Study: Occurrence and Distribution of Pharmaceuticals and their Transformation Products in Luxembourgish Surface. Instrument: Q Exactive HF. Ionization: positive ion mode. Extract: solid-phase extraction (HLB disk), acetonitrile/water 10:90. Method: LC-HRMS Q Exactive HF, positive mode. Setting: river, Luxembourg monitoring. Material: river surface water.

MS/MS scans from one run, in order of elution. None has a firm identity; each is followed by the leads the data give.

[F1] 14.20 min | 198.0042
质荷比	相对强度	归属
179.9938	1000	C8H6NS2+ (H2O lost)
136.0217	745	C7H6NS+ (CH2OS lost)
138.1279	361
151.0088	350	C7H5NOS+•
198.0044	323	C8H8NOS2+ (precursor)
184.1334	209
182.9810	108	C7H5NOS2+•
121.1013	43
93.0701	39
150.0011	33
ID: Likely formula C8H7NOS2 ([M+H]+, ion C8H8NOS2+). Likely class: Benzothiazoles.
Candidates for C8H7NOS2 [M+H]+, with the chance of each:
- 2-methylsulfinyl-1,3-benzothiazole, CS(=O)c1nc2ccccc2s1 (in silico): 0.21
- none of these: 0.79

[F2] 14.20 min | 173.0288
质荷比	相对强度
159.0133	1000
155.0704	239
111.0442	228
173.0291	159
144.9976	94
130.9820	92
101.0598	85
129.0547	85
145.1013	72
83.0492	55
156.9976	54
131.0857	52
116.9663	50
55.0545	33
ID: Low-mass fragments fit 101.0598 C5H9O2+. Formula: undetermined. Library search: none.

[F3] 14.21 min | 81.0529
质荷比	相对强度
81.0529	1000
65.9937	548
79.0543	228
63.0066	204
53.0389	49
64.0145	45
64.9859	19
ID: Tentative composition C5H6N+. The selected precursor is its M+1 isotope peak.

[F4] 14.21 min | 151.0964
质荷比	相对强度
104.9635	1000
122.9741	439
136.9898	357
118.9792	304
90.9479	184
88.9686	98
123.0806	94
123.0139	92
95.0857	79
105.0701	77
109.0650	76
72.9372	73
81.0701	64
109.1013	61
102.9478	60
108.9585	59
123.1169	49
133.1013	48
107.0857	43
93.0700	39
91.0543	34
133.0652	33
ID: Likely formula C6H14O4 ([M+H]+, ion C6H15O4+). Much of the strong signal is not assigned to this ion.

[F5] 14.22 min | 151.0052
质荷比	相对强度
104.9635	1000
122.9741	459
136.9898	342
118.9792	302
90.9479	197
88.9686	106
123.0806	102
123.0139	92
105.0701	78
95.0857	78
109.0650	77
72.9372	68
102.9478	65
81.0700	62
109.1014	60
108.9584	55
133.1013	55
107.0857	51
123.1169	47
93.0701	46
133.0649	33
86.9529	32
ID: Reads as inorganic or metal-containing ion.

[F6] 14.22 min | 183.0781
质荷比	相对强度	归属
98.9843	1000	H4O4P+ (C6H12 lost)
127.0157	660	C2H8O4P+ (C4H8 lost)
109.1014	323
155.0470	252	C4H12O4P+ (C2H4 lost)
165.0913	161
137.0963	151
183.0806	149
123.0806	132
95.0857	89
151.0090	79
165.0745	66
99.0443	62
155.0857	57
151.0392	43
123.1171	41
109.0650	40
119.0858	40
81.0700	36
155.1068	31
150.0009	31
151.0209	31
ID: [M+H]+ of C6H15O4P; probably Triethyl phosphate, CCOP(=O)(OCC)OCC or a near isomer.
Candidates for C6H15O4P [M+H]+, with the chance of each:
- Triethyl phosphate, CCOP(=O)(OCC)OCC: 0.49
- none of these: 0.51

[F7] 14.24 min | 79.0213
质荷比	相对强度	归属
79.0213	1000	C2H7OS+ (precursor)
63.9979	631
61.0109	220	C2H5S+ (H2O lost)
62.0187	51
62.9901	23
ID: [M+H]+ of C2H6OS: Dimethyl sulfoxide, C[S+](C)[O-].
Candidates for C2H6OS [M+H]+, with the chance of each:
- Dimethyl sulfoxide, C[S+](C)[O-]: 0.90
- none of these: 0.10

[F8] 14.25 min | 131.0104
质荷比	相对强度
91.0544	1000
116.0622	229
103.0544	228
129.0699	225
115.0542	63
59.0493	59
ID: Formula: undetermined. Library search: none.

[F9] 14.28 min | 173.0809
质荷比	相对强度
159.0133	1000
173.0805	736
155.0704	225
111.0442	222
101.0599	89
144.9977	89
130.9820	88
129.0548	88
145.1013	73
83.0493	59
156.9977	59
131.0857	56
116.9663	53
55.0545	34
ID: The ion is C8H13O4+. May be an in-source fragment.

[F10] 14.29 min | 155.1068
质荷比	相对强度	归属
98.9843	1000
155.1068	747	C9H15O2+ (precursor)
95.0493	524	C6H7O+ (C3H8O lost)
127.0755	293	C7H11O2+ (C2H4 lost)
109.1014	248	C8H13+ (CH2O2 lost)
83.0493	170	C5H7O+ (C4H8O lost)
108.9594	167
109.0650	154	C7H9O+ (C2H6O lost)
95.0856	144	C7H11+ (C2H4O2 lost)
111.0442	141	C6H7O2+ (C3H8 lost)
127.0157	140
106.9437	121
99.0442	120	C5H7O2+ (C4H8 lost)
113.0599	118	C6H9O2+ (C3H6 lost)
67.0544	109	C5H7+ (C4H8O2 lost)
137.0963	97	C9H13O+ (H2O lost)
97.0650	96	C6H9O+ (C3H6O lost)
55.0545	89	C4H7+ (C5H8O2 lost)
122.9747	80
81.0700	77	C6H9+ (C3H6O2 lost)
71.0493	71	C4H7O+ (C5H8O lost)
137.0598	69
ID: Likely formula C9H14O2 ([M+H]+, ion C9H15O2+).

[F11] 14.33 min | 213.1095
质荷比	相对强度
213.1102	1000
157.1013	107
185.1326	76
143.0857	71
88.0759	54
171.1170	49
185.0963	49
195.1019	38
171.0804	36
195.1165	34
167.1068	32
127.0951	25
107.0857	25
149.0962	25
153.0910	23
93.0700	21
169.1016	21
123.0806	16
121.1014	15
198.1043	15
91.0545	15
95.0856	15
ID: Low-mass fragments fit 88.0759 C4H10NO+. Formula: undetermined. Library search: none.

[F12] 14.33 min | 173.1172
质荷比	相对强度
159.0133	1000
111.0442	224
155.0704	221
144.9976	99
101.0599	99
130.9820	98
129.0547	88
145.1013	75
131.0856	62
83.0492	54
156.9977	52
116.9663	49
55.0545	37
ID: Tentative composition C9H17O3+. Another ion of the same compound would help confirm this.

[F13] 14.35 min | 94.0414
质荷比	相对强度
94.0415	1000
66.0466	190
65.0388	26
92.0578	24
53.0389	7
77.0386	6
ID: Mass differences fit CO to 66.0466. Low-mass fragments fit 65.0388 C5H5+. Formula: undetermined. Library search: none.

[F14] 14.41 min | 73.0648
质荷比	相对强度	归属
55.0545	1000	C4H7+ (H2O lost)
73.0649	587	C4H9O+ (precursor)
58.0416	38
53.0389	34
53.0025	31
ID: Likely formula C4H8O ([M+H]+, ion C4H9O+). Likely class: Organooxygen compounds.
Candidates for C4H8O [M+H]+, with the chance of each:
- Butanone, CCC(C)=O: 0.47
- 2-methylpropanal, CC(C)C=O: 0.11
- none of these: 0.42

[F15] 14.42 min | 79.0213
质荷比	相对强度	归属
79.0212	1000	C2H7OS+ (precursor)
63.9979	627
61.0108	215	C2H5S+ (H2O lost)
62.0187	52
62.9901	22
ID: [M+H]+ of C2H6OS: Dimethyl sulfoxide, C[S+](C)[O-].
Candidates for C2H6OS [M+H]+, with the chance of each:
- Dimethyl sulfoxide, C[S+](C)[O-]: 0.90
- none of these: 0.10

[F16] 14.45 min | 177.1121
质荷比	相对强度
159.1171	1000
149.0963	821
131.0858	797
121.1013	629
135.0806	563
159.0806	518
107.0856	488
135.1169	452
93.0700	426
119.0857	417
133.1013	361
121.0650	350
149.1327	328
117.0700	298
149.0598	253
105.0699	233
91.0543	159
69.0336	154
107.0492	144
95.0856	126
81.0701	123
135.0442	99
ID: Tentative composition C8H17O4+.

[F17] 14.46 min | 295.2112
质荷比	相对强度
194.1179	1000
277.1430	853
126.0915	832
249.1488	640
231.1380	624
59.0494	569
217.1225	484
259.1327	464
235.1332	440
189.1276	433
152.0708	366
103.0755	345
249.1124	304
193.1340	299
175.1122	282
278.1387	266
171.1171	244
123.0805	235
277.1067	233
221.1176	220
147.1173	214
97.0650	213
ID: The ion is C14H31O6+. This scan alone may not settle the call. Much of the strong signal is not assigned to this ion.

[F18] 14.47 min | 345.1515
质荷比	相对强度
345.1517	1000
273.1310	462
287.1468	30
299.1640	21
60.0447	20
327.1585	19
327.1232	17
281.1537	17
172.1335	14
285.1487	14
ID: Likely calcium adduct ion: CaC14H29N2O3S+.

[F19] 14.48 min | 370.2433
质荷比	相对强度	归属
103.0392	1000	C4H7O3+
117.0548	860	C5H9O3+
59.0494	562	C3H7O+
89.0600	469	C4H9O2+
131.0710	261	C6H11O3+
133.0861	244	C6H13O3+
335.1489	212
103.0756	177	C5H11O2+
352.1551	169
289.1429	149
95.0492	130	C6H7O+
317.1374	129
307.1541	126
133.1016	112	C10H13+
352.1950	101
352.1172	93
87.0444	90	C4H7O2+
93.0701	89	C7H9+
175.1116	84	C12H15O+ (C4H21NO7 lost)
293.1384	83
261.1496	83
73.0650	81	C4H9O+
ID: Tentative composition C16H36NO8+.

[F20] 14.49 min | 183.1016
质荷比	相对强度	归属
183.1020	1000	C10H15O3+ (precursor)
165.0912	518	C10H13O2+ (H2O lost)
123.0806	487	C8H11O+ (C2H4O2 lost)
137.0963	480	C9H13O+ (CH2O2 lost)
155.0857	291
98.9843	276
109.1014	240	C8H13+ (C2H2O3 lost)
95.0857	239	C7H11+ (C3H4O3 lost)
99.0442	225	C5H7O2+ (C5H8O lost)
127.0156	185
168.0937	174
109.0650	148	C7H9O+ (C3H6O2 lost)
151.0392	135
81.0701	129	C6H9+ (C4H6O3 lost)
165.0546	118
119.0856	115	C9H11+ (CH2O2 + H2O lost)
151.0217	115
125.0599	100	C7H9O2+ (C3H6O lost)
95.0492	95	C6H7O+ (C4H8O2 lost)
93.0701	95	C7H9+ (C3H6O3 lost)
137.0599	92	C8H9O2+ (C2H6O lost)
151.0757	91	C9H11O2+ (CH4O lost)
ID: Likely formula C10H14O3 ([M+H]+, ion C10H15O3+).

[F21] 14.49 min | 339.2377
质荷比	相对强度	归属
89.0598	1000	C4H9O2+
59.0494	281	C3H7O+
147.1017	93	C7H15O3+ (C9H20O4 lost)
103.0755	66	C5H11O2+
87.0442	54	C4H7O2+
236.9642	40
275.1281	39
57.0337	35
117.0912	33
ID: Likely formula C16H34O7 ([M+H]+, ion C16H35O7+).

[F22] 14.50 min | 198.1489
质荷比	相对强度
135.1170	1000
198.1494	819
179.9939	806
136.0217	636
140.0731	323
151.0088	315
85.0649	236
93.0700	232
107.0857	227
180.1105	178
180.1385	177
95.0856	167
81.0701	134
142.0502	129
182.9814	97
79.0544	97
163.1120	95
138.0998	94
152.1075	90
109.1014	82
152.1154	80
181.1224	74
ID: The ion is C11H20NO2+.
